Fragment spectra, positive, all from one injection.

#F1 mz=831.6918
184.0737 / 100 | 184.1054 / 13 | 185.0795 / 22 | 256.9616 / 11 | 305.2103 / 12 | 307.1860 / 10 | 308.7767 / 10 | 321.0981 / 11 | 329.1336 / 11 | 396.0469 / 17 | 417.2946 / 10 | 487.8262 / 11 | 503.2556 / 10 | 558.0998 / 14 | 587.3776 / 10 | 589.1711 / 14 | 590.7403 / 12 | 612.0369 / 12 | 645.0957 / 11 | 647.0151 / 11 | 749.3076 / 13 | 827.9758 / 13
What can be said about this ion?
Best ion formula, uncertain: C47H96N2O7P+. This scan alone may not settle the call. Elutes at 7.1 min.

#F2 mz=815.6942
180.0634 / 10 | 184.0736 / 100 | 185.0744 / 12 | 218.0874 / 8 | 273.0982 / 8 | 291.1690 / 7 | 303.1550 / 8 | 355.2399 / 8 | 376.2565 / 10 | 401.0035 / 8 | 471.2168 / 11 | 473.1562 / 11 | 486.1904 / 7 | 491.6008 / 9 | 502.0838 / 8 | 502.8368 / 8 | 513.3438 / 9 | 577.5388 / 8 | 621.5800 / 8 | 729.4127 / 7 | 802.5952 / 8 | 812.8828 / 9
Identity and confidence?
A weak lead: SM 42:1;O2, C47H95N2O6P, [M+H]+. This scan alone may not settle the call. Confidence 0.68. Elutes at 8.8 min.
Peak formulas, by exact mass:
- 577.5388: C33H74N2O3P+
- 291.1690: C16H23N2O3+
- 273.0982: C11H18N2O4P+
- 184.0736: C5H15NO4P+

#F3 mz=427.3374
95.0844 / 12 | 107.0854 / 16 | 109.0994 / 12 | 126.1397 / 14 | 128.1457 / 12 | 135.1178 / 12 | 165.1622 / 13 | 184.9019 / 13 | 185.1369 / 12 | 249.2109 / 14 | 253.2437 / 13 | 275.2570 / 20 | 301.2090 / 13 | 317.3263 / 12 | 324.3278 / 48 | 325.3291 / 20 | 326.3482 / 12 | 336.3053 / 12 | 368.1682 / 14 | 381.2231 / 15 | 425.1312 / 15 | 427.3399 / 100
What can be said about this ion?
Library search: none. Formula: undetermined. By mass alone: 135.1178 C10H15+, 107.0854 C8H11+. Elutes at 9.1 min.

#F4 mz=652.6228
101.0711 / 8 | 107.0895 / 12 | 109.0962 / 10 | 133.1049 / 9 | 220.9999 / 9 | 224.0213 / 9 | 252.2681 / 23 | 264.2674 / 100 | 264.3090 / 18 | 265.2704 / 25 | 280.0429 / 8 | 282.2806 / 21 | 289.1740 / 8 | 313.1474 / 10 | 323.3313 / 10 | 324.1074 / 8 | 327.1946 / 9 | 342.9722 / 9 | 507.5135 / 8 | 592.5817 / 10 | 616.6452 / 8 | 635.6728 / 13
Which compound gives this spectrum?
Likely the lipid Cer 41:1;O3 (C41H81NO4, [M+H]+). Confidence 0.74. Elutes at 10.7 min.
Peak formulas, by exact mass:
- 507.5135: C34H67O2+ (loss of C7H15NO2)
- 323.3313: C22H43O+
- 282.2806: C18H36NO+
- 264.2674: C18H34N+
- 252.2681: C17H34N+

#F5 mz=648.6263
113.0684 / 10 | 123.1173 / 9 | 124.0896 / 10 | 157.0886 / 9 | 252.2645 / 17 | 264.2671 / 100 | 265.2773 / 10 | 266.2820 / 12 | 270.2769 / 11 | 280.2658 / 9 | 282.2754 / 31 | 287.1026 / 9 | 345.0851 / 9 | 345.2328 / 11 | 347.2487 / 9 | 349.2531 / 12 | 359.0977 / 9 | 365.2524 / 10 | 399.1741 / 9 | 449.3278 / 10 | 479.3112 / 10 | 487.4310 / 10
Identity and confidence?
Likely the lipid Cer 42:2;O2 (C42H81NO3, [M+H]+). Confidence 0.74. Elutes at 11.7 min.
Peak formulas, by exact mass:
- 270.2769: C17H36NO+
- 266.2820: C18H36N+
- 264.2671: C18H34N+
- 123.1173: C9H15+

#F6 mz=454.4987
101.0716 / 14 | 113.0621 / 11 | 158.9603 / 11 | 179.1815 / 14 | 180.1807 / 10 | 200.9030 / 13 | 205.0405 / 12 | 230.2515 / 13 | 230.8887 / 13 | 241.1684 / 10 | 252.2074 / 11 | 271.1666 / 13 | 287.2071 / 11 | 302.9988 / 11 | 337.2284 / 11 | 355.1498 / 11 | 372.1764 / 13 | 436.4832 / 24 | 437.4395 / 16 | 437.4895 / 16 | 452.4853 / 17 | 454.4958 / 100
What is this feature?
Best ion formula, uncertain: C30H64NO+. Some main peaks are unassigned, so the spectrum may be mixed. Elutes at 12.5 min.

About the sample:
Instrument: maXis
Run type: blank
Project: Bicarbonate and Pseudomonas 3D
Keywords: 3D Microbial culture
